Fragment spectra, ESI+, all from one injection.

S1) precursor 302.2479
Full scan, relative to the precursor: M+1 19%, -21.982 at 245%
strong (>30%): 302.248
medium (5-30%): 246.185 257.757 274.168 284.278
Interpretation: Best ion formula, uncertain: C20H32NO+. Retention time: 0.1 min. Energy setting: 40.

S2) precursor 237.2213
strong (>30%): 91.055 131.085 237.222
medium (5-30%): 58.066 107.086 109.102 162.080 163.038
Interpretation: Best ion formula, uncertain: C16H29O+. A better scan would help confirm this. The spectrum may be mixed. Retention time: 0.1 min. Energy setting: 40.

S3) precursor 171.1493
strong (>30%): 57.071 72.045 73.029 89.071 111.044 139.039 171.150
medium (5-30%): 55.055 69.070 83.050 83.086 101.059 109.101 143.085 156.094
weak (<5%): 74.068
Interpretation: Best ion formula, uncertain: C9H19N2O+. The spectrum may be mixed. Retention time: 0.2 min. Energy setting: 40.
Fragment ions: 55.055 C4H7+; 57.071 C4H9+; 69.070 C5H9+; 72.045 C3H6NO+ loss of C6H13N; 83.050 C5H7O+ loss of C4H12N2; 83.086 C6H11+ loss of C3H8N2O; 89.071 C3H9N2O+ loss of C6H10; 109.101 C8H13+ loss of CH6N2O; 171.150 precursor

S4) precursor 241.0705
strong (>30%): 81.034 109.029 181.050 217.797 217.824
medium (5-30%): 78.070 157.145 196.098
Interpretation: Ion formula C11H13O6+; adduct and structure open. A better scan would help confirm this. Some main peaks are unassigned, so the spectrum may be mixed. The spectrum may be mixed. Retention time: 0.1 min. Energy setting: 40.

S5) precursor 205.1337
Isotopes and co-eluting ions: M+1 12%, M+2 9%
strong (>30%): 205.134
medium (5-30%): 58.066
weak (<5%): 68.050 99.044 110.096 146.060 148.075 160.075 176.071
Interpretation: Likely formula C12H16N2O ([M+H]+, ion C12H17N2O+). Retention time: 0.2 min. Energy setting: 40.
Fragment ions: 58.066 C3H8N+; 146.060 C9H8NO+ loss of C3H9N; 160.075 C10H10NO+ loss of C2H7N; 205.134 precursor
Chance of each structure for C12H16N2O [M+H]+: N-Methylcytisine, CN1CC2CC(C1)c1cccc(=O)n1C2, p=0.47; not listed, p=0.53

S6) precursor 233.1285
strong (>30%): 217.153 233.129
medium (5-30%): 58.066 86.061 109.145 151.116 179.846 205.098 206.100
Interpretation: Best ion formula, uncertain: C13H17N2O2+. The spectrum may be mixed. Retention time: 0.1 min. Energy setting: 40.

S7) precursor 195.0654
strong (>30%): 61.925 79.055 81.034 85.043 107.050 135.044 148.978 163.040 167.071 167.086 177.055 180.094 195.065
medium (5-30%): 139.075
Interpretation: Ion formula C10H11O4+; adduct and structure open. The spectrum may be mixed. Retention time: 0.1 min. Energy setting: 40.
Fragment ions: 79.055 C6H7+; 81.034 C5H5O+; 107.050 C7H7O+ loss of C3H4O3; 135.044 C8H7O2+ loss of C2H4O2; 139.075 C8H11O2+ loss of C2O2; 163.040 C9H7O3+ loss of CH4O; 167.071 C9H11O3+ loss of CO; 177.055 C10H9O3+ loss of H2O; 195.065 precursor
Chance of each structure for C10H10O4 [M+H]+: Methyl 2,5-dihydroxycinnamate, COC(=O)C=Cc1cc(O)ccc1O, p=0.34; not listed, p=0.66

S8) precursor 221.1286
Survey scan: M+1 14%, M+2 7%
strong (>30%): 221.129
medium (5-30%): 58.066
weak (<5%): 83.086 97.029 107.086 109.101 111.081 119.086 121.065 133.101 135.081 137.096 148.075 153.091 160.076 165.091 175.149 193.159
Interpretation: Likely formula C12H16N2O2 ([M+H]+, ion C12H17N2O2+). Retention time: 0.2 min. Energy setting: 40.
Fragment ions: 58.066 C3H8N+; 83.086 C6H11+; 97.029 C5H5O2+; 107.086 C8H11+; 109.101 C8H13+; 111.081 C7H11O+; 119.086 C9H11+; 121.065 C8H9O+; 133.101 C10H13+ loss of C2H4N2O2; 135.081 C9H11O+ loss of C3H6N2O; 137.096 C9H13O+ loss of C3H4N2O; 148.075 C9H10NO+ loss of C3H7NO; 153.091 C9H13O2+ loss of C3H4N2; 160.076 C10H10NO+ loss of C2H7NO; 165.091 C10H13O2+ loss of C2H4N2; 221.129 precursor
Chance of each structure for C12H16N2O2 [M+H]+: O=c1cccc2n1CC1CC2CN(CO)C1, p=0.43; C[N+]1([O-])CC2CC(C1)c1cccc(=O)n1C2, p=0.04; not listed, p=0.53

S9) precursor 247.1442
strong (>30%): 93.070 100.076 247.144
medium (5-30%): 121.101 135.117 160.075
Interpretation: Best ion formula, uncertain: C14H19N2O2+. The spectrum may be mixed. Retention time: 0.1 min. Energy setting: 40.
Fragment ions: 93.070 C7H9+; 100.076 C5H10NO+; 121.101 C9H13+; 135.117 C10H15+; 160.075 C10H10NO+ loss of C4H9NO; 247.144 precursor

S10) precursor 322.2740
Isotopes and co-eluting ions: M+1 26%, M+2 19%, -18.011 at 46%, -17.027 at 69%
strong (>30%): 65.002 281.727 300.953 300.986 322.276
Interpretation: Best ion formula, uncertain: C20H36NO2+. Some main peaks are unassigned, so the spectrum may be mixed. Retention time: 0.1 min. Energy setting: 40.

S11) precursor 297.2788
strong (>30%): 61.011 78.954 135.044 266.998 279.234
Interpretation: Best ion formula, uncertain: C19H37O2+. Some main peaks are unassigned, so the spectrum may be mixed. The spectrum may be mixed. Retention time: 0.2 min. Energy setting: 40.

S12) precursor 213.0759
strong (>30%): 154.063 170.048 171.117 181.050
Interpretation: [M+H]+ of C10H12O5; a weak lead is Methyl syringate, COC(=O)c1cc(OC)c(O)c(OC)c1 or something close to it. The spectrum may be mixed. Retention time: 0.2 min. Energy setting: 40.
Fragment ions: 154.063 C8H10O3+•; 181.050 C9H9O4+ loss of CH4O
Chance of each structure for C10H12O5 [M+H]+: Methyl syringate, COC(=O)c1cc(OC)c(O)c(OC)c1, p=0.41; 3,4,5-Trimethoxybenzoic acid, COc1cc(C(=O)O)cc(OC)c1OC, p=0.05; COC(=O)c1cc(O)c(OC)c(OC)c1, p=0.04; not listed, p=0.50

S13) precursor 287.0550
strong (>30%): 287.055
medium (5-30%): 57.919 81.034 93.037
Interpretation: Best ion formula, uncertain: C15H11O6+. The spectrum may be mixed. Retention time: 0.2 min. Energy setting: 40.

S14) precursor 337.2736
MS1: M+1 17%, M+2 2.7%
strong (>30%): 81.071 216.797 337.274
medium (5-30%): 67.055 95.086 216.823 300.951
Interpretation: Best ion formula, uncertain: C21H37O3+. Retention time: 0.1 min. Energy setting: 40.

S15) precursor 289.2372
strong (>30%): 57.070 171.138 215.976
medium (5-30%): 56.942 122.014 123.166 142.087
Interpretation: Best ion formula, uncertain: C16H33O4+. Some main peaks are unassigned, so the spectrum may be mixed. The spectrum may be mixed. Retention time: 0.1 min. Energy setting: 40.

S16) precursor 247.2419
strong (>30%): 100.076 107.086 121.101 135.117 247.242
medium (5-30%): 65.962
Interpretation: Best ion formula, uncertain: C18H31+. The spectrum may be mixed. Retention time: 0.1 min. Energy setting: 40.
Fragment ions: 107.086 C8H11+; 121.101 C9H13+; 135.117 C10H15+; 247.242 precursor

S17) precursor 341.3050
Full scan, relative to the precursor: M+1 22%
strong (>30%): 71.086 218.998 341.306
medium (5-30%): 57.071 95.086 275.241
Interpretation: Ion formula C21H41O3+; adduct and structure open. Retention time: 0.1 min. Energy setting: 40.

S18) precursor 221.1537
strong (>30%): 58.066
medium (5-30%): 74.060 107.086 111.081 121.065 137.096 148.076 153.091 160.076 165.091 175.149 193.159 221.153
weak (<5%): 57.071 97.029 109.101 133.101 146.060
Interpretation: Best ion formula, uncertain: C14H21O2+. The spectrum may be mixed. Retention time: 0.2 min. Energy setting: 40.

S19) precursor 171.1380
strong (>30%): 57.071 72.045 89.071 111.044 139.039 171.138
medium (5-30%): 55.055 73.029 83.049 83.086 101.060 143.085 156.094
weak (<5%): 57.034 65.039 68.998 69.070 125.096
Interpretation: Likely formula C10H18O2 ([M+H]+, ion C10H19O2+). The spectrum may be mixed. Retention time: 0.1 min. Energy setting: 40.

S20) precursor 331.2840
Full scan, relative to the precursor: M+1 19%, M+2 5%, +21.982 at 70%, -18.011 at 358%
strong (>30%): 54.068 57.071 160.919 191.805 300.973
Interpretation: Best ion formula, uncertain: C19H39O4+. Another ion of the same compound would help confirm this. Some main peaks are unassigned, so the spectrum may be mixed. Retention time: 0.1 min. Energy setting: 40.

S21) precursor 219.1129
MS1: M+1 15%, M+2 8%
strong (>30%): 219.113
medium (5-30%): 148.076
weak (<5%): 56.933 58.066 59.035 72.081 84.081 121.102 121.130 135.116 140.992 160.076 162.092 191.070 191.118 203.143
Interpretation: [M+H]+ of C12H14N2O2; best candidate, uncertain: N-Formylcytisine, O=CN1CC2CC(C1)c1cccc(=O)n1C2. Retention time: 0.1 min. Energy setting: 40.
Fragment ions: 58.066 C3H8N+; 72.081 C4H10N+; 84.081 C5H10N+; 121.102 C9H13+ loss of C3H2N2O2; 135.116 C10H15+ loss of C2N2O2; 148.076 C9H10NO+ loss of C3H5NO; 160.076 C10H10NO+ loss of C2H5NO; 162.092 C10H12NO+ loss of C2H3NO; 191.118 C11H15N2O+ loss of CO; 219.113 precursor
Chance of each structure for C12H14N2O2 [M+H]+: N-Formylcytisine, O=CN1CC2CC(C1)c1cccc(=O)n1C2, p=0.53; O=CN1CC2Cc3cccc(=O)n3C(C2)C1, p=0.04; not listed, p=0.43

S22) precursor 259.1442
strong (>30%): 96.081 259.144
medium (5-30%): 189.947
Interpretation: Best ion formula, uncertain: C15H19N2O2+. Another ion of the same compound would help confirm this. The spectrum may be mixed. Retention time: 0.2 min. Energy setting: 40.
Fragment ions: 96.081 C6H10N+; 259.144 precursor

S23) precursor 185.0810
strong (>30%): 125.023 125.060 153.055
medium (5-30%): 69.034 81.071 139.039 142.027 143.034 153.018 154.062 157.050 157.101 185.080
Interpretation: [M+H]+ of C9H12O4; a weak lead is 3,4,5-Trimethoxyphenol, COc1cc(O)cc(OC)c1OC or something close to it. Likely class: Phenols. The spectrum may be mixed. Retention time: 0.1 min. Energy setting: 40.
Fragment ions: 69.034 C4H5O+; 81.071 C6H9+; 125.023 C6H5O3+ loss of C3H8O; 125.060 C7H9O2+ loss of C2H4O2; 139.039 C7H7O3+ loss of C2H6O; 142.027 C6H6O4+•; 143.034 C6H7O4+ loss of C3H6; 153.055 C8H9O3+ loss of CH4O; 157.050 C7H9O4+ loss of C2H4; 185.080 precursor
Chance of each structure for C9H12O4 [M+H]+: 3,4,5-Trimethoxyphenol, COc1cc(O)cc(OC)c1OC, p=0.47; 2,4,5-trimethoxyphenol, COc1cc(OC)c(OC)cc1O, p=0.08; 2,4,6-Trimethoxyphenol, COc1cc(OC)c(O)c(OC)c1, p=0.05; 2,3,5-trimethoxyphenol, COc1cc(O)c(OC)c(OC)c1, p=0.03; not listed, p=0.37

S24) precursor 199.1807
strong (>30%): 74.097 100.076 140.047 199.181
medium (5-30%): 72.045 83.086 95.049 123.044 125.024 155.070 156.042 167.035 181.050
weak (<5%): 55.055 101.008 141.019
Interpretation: Likely formula C11H22N2O ([M+H]+, ion C11H23N2O+). The spectrum may be mixed. Retention time: 0.1 min. Energy setting: 40.

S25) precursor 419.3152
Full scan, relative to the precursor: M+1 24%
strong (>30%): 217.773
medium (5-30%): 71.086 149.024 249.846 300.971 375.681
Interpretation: Ion formula C26H43O4+; adduct and structure open. A better scan would help confirm this. Some main peaks are unassigned, so the spectrum may be mixed. Retention time: 0.1 min. Energy setting: 40.

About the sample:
Source: Triticum aestivum
MS platform: Thermo Q Exactive HF-X Orbitrap
Strain: Zhoumai 22
Method: positive polarity, C18
Material: grain
Extract: 80% methanol
Sample: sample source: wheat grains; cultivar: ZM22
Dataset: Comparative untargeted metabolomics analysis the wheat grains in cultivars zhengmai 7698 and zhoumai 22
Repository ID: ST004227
